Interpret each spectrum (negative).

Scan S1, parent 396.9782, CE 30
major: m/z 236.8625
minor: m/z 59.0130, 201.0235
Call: Likely inorganic or metal-containing ion. (p = 0.80) The spectrum may be mixed. RT = 5.5 min

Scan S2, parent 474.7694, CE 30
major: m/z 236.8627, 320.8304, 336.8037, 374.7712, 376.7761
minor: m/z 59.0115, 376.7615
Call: Likely inorganic or metal-containing ion. (p = 0.80). RT = 5.5 min

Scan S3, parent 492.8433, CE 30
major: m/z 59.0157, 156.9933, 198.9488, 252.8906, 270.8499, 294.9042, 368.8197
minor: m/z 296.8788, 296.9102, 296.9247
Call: Likely inorganic or metal-containing ion. (p = 0.80). RT = 5.5 min

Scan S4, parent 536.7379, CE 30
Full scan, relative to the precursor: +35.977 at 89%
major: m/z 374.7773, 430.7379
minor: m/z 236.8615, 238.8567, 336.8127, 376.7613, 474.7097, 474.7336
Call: Likely inorganic or metal-containing ion. This scan alone may not settle the call. (p = 0.77). RT = 5.5 min

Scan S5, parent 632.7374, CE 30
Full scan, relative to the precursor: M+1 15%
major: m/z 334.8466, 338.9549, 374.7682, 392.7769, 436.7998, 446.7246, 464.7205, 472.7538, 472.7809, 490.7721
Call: Likely inorganic or metal-containing ion. This scan alone may not settle the call. (p = 0.78). RT = 5.5 min

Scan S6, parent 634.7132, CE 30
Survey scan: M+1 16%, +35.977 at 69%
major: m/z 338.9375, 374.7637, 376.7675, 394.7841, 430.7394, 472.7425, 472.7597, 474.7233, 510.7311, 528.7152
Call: Likely inorganic or metal-containing ion. This scan alone may not settle the call. (p = 0.78). RT = 5.5 min

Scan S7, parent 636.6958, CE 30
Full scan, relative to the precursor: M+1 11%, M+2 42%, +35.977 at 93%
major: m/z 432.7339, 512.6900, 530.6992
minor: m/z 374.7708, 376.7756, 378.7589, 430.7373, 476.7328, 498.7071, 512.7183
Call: Likely inorganic or metal-containing ion. This scan alone may not settle the call. (p = 0.78). RT = 5.5 min

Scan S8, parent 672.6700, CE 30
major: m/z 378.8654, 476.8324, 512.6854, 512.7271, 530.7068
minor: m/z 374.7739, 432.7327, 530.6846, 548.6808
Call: Likely inorganic or metal-containing ion. (p = 0.80). RT = 5.5 min

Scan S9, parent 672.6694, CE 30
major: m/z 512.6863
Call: Likely inorganic or metal-containing ion. This scan alone may not settle the call. (p = 0.78). RT = 5.5 min

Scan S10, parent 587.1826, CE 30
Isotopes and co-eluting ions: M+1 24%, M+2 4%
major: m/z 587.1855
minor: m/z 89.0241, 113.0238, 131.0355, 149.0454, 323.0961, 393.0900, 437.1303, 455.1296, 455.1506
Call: C22H35O18-; most likely C22H36O18 as [M-H]-. No structure assigned. Class: Organooxygen compounds. (p = 0.84). RT = 5.5 min.
Fragment ions: 89.0241 = C3H5O3-; 113.0238 = C5H5O3-; 131.0355 = C5H7O4-; 149.0454 = C5H9O5-; 323.0961 = C12H19O10-; 393.0900 = C11H21O15-; 437.1303 = C17H25O13-; 455.1296 = C13H27O17-; 455.1506 = C21H27O11-; 587.1855 = C22H35O18- precursor

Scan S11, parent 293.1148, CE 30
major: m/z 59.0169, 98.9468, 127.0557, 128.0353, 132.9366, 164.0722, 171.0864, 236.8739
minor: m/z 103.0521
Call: [M-H]- of C14H18N2O5; a weak lead is Glutamylphenylalanine, NC(CCC(=O)NC(Cc1ccccc1)C(=O)O)C(=O)O or something close to it. Class: Carboxylic acids and derivatives. (p = 0.63) The spectrum may be mixed. RT = 5.5 min.
Fragment ions: 103.0521 = C3H7N2O2-; 127.0557 = C10H7-; 128.0353 = C5H6NO3-; 164.0722 = C9H10NO2-
Candidates for C14H18N2O5 [M-H]-, with the chance of each: Glutamylphenylalanine, NC(CCC(=O)NC(Cc1ccccc1)C(=O)O)C(=O)O, p=45%; 4-amino-4-[(1-carboxy-2-phenylethyl)carbamoyl]butanoic acid, NC(CCC(=O)O)C(=O)NC(Cc1ccccc1)C(=O)O, p=3%; not listed, p=52%

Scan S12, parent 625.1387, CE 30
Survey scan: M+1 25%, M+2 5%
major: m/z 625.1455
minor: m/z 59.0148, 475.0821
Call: [M-H]- of C27H30O17; a weak lead is Linocinamarin, O=c1c(OC2OC(CO)C(O)C(O)C2O)c(-c2ccc(O)cc2)oc2c(OC3OC(CO)C(O)C(O)C3O)c(O)cc(O)c12 or something close to it. This scan alone may not settle the call. (p = 0.65). RT = 5.5 min.
Fragment ions: 59.0148 = C2H3O2-; 475.0821 = C22H19O12-; 625.1455 = C27H29O17- precursor
Candidates for C27H30O17 [M-H]-, with the chance of each: 6-Hydroxykaempferol 3,6-diglucoside, O=c1c(OC2OC(CO)C(O)C(O)C2O)c(-c2ccc(O)cc2)oc2cc(O)c(OC3OC(CO)C(O)C(O)C3O)c(O)c12, p=12%; Linocinamarin, O=c1c(OC2OC(CO)C(O)C(O)C2O)c(-c2ccc(O)cc2)oc2c(OC3OC(CO)C(O)C(O)C3O)c(O)cc(O)c12, p=4%; O=c1c(OC2OC(CO)C(O)C(O)C2O)c(-c2ccc(OC3OC(O)C(O)C(O)C3CO)c(O)c2)oc2cc(O)cc(O)c12, p=3%; O=c1cc(-c2ccc(O)cc2)oc2c(OC3OC(CO)C(O)C(O)C3O)c(O)c(OC3(CO)OCC(O)C(O)C3O)c(O)c12, p=3%; not listed, p=78%

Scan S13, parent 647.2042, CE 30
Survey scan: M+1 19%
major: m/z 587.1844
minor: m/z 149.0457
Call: C24H39O20-; most likely C22H36O18 as [M+CH3COO]-. No structure assigned. This ion alone may not settle the call. (p = 0.76). RT = 5.5 min.
Fragment ions: 587.1844 = C22H35O18- (loss of C2H4O2)

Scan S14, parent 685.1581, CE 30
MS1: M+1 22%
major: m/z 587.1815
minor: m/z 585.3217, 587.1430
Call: Ion formula probably C29H33O19-. This ion alone may not settle the call. Some main peaks are unassigned, so the spectrum may be mixed. RT = 5.5 min

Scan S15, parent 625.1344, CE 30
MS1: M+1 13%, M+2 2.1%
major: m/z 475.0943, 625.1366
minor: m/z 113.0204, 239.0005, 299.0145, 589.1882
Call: [M-H]- of C27H30O17; a weak lead is Linocinamarin, O=c1c(OC2OC(CO)C(O)C(O)C2O)c(-c2ccc(O)cc2)oc2c(OC3OC(CO)C(O)C(O)C3O)c(O)cc(O)c12 or something close to it. This scan alone may not settle the call. (p = 0.65). RT = 5.5 min.
Fragment ions: 475.0943 = C15H23O17-; 625.1366 = C27H29O17- precursor
Candidates for C27H30O17 [M-H]-, with the chance of each: 6-Hydroxykaempferol 3,6-diglucoside, O=c1c(OC2OC(CO)C(O)C(O)C2O)c(-c2ccc(O)cc2)oc2cc(O)c(OC3OC(CO)C(O)C(O)C3O)c(O)c12, p=12%; Linocinamarin, O=c1c(OC2OC(CO)C(O)C(O)C2O)c(-c2ccc(O)cc2)oc2c(OC3OC(CO)C(O)C(O)C3O)c(O)cc(O)c12, p=4%; O=c1c(OC2OC(CO)C(O)C(O)C2O)c(-c2ccc(OC3OC(O)C(O)C(O)C3CO)c(O)c2)oc2cc(O)cc(O)c12, p=3%; O=c1cc(-c2ccc(O)cc2)oc2c(OC3OC(CO)C(O)C(O)C3O)c(O)c(OC3(CO)OCC(O)C(O)C3O)c(O)c12, p=3%; not listed, p=78%

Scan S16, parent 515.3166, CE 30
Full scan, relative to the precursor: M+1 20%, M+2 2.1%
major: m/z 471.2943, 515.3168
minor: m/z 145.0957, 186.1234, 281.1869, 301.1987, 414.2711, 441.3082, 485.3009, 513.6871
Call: Ion formula probably C23H43N6O7-. (p = 0.61). RT = 5.6 min.
Fragment ions: 471.2943 = C21H39N6O6- (loss of C2H4O); 515.3168 = C23H43N6O7- precursor

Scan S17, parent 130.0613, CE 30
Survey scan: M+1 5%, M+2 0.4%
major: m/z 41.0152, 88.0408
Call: Composition C4H8N3O2-; not identified further. Class: Carboxylic acids and derivatives. (p = 0.98). RT = 5.6 min.
Fragment ions: 88.0408 = C3H6NO2- (loss of CH2N2)

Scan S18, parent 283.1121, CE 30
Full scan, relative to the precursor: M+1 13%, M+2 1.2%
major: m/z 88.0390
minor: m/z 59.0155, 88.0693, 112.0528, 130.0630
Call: By mass alone: 88.0390 C3H6NO2-. Tentative formulas, best first: C13H19N2O3S- (score 0.19, explains 91%). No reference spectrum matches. RT = 5.6 min

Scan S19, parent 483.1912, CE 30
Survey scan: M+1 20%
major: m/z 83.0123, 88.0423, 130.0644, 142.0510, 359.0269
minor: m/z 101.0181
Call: Ion formula probably C18H27N8O8-. This ion alone may not settle the call. (p = 0.55). RT = 5.6 min.
Fragment ions: 130.0644 = C9H8N-; 142.0510 = C6H8NO3-

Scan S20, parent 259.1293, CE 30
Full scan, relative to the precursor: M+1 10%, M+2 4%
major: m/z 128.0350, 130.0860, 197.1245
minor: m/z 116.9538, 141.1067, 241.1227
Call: Composition C11H19N2O5-; not identified further. Class: Carboxylic acids and derivatives. This scan alone may not settle the call. (p = 0.98). RT = 5.6 min.
Fragment ions: 128.0350 = C5H6NO3-; 130.0860 = C6H12NO2-

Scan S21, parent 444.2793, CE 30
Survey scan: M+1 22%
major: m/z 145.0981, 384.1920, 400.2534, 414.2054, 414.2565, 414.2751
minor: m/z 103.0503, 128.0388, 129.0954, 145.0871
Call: Ion formula probably C20H38N5O6-. This scan alone may not settle the call. (p = 0.81). RT = 5.7 min.
Fragment ions: 103.0503 = C3H7N2O2-; 145.0871 = C7H13O3-; 145.0981 = C6H13N2O2-; 400.2534 = C18H34N5O5- (loss of C2H4O); 414.2751 = C19H36N5O5- (loss of CH2O)

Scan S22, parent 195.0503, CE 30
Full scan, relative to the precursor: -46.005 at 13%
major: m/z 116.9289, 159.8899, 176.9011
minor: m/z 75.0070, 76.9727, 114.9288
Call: Composition C6H11O7-; not identified further. This scan alone may not settle the call. Some main peaks are unassigned, so the spectrum may be mixed. RT = 5.7 min

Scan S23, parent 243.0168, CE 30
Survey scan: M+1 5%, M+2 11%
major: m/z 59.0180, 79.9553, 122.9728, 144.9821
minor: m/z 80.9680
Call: Ion formula probably C6H11O8S-. Some main peaks are unassigned, so the spectrum may be mixed. RT = 5.7 min

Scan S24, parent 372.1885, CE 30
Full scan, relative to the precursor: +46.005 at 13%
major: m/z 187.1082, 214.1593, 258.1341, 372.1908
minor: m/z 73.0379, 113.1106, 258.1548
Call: Ion formula probably C15H26N5O6-. (p = 0.55). RT = 5.7 min.
Fragment ions: 187.1082 = C8H15N2O3-; 372.1908 = C15H26N5O6- precursor

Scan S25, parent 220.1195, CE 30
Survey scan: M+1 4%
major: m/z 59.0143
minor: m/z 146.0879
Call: C9H18NO5-; most likely C9H19NO5 as [M-H]-. No structure assigned. This scan alone may not settle the call. (p = 0.79). RT = 5.7 min.
Fragment ions: 59.0143 = C2H3O2-

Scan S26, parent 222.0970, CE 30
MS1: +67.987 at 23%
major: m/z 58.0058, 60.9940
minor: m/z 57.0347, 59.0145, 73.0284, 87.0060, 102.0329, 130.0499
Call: Ion formula probably C8H16NO6-. (p = 0.50). RT = 5.7 min.
Fragment ions: 57.0347 = C3H5O-; 59.0145 = C2H3O2-; 60.9940 = CHO3-; 73.0284 = C3H5O2-

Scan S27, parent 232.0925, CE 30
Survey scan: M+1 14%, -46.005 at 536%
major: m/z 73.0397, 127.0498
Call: Ion formula probably C8H14N3O5-. This scan alone may not settle the call. (p = 0.71). RT = 5.7 min.
Fragment ions: 73.0397 = C2H5N2O-; 127.0498 = C5H7N2O2-

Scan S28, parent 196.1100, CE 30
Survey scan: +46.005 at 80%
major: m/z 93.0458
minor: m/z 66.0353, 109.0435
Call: C9H14N3O2-; most likely C9H15N3O2 as [M-H]-. No structure assigned. Class: Carboxylic acids and derivatives. (p = 0.87). RT = 5.8 min.
Fragment ions: 93.0458 = C5H5N2-
Candidates for C9H15N3O2 [M-H]-, with the chance of each: Hercynine, C[N+](C)(C)C(Cc1cnc[nH]1)C(=O)[O-], p=45%; 3-(1H-imidazol-5-yl)-2-(propylamino)propanoic acid, CCCNC(Cc1cnc[nH]1)C(=O)O, p=3%; not listed, p=52%

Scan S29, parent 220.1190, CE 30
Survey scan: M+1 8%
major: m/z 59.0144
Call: C9H18NO5-; most likely C9H19NO5 as [M-H]-. No structure assigned. This scan alone may not settle the call. (p = 0.79). RT = 5.8 min.
Fragment ions: 59.0144 = C2H3O2-

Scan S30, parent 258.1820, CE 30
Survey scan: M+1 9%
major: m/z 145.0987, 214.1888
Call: Composition C12H24N3O3-; not identified further. This scan alone may not settle the call. RT = 5.8 min

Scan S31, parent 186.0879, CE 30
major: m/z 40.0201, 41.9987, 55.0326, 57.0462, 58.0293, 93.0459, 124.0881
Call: C7H12N3O3-; most likely C7H13N3O3 as [M-H]-. No structure assigned. (p = 0.78). RT = 5.8 min.
Fragment ions: 40.0201 = C2H2N-; 41.9987 = CNO-; 57.0462 = C2H5N2-; 58.0293 = C2H4NO-; 93.0459 = C5H5N2- (loss of C2H7NO3); 124.0881 = C6H10N3- (loss of CH2O3)

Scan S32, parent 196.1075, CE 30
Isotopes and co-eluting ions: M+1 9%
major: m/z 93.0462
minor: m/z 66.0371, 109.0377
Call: C9H14N3O2-; most likely C9H15N3O2 as [M-H]-. No structure assigned. Class: Carboxylic acids and derivatives. (p = 0.87). RT = 5.8 min.
Fragment ions: 93.0462 = C5H5N2-
Candidates for C9H15N3O2 [M-H]-, with the chance of each: Hercynine, C[N+](C)(C)C(Cc1cnc[nH]1)C(=O)[O-], p=45%; 3-(1H-imidazol-5-yl)-2-(propylamino)propanoic acid, CCCNC(Cc1cnc[nH]1)C(=O)O, p=3%; not listed, p=52%

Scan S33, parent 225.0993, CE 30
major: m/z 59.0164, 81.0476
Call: C9H13N4O3-; most likely C9H14N4O3 as [M-H]-. No structure assigned. This scan alone may not settle the call. (p = 0.88). RT = 5.8 min.
Fragment ions: 81.0476 = C4H5N2-
Candidates for C9H14N4O3 [M-H]-, with the chance of each: Carnosine, NCCC(=O)NC(Cc1cnc[nH]1)C(=O)O, p=30%; Alanylhistidine, CC(N)C(=O)NC(Cc1cnc[nH]1)C(=O)O, p=4%; not listed, p=66%

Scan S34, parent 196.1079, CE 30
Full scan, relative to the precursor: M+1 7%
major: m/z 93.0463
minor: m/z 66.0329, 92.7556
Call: C9H14N3O2-; most likely C9H15N3O2 as [M-H]-. No structure assigned. Class: Carboxylic acids and derivatives. (p = 0.87). RT = 5.8 min.
Fragment ions: 93.0463 = C5H5N2-
Candidates for C9H15N3O2 [M-H]-, with the chance of each: Hercynine, C[N+](C)(C)C(Cc1cnc[nH]1)C(=O)[O-], p=45%; 3-(1H-imidazol-5-yl)-2-(propylamino)propanoic acid, CCCNC(Cc1cnc[nH]1)C(=O)O, p=3%; not listed, p=52%

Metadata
Species named by the depositors: Galaxea fascicularis, Clavularia inflata
Mass spectrometer: ABI Sciex 6600 TripleTOF
Time: 72 h
Material: whole coral holobiont
Method: HILIC, negative mode
Treatment: control (27 °C)
This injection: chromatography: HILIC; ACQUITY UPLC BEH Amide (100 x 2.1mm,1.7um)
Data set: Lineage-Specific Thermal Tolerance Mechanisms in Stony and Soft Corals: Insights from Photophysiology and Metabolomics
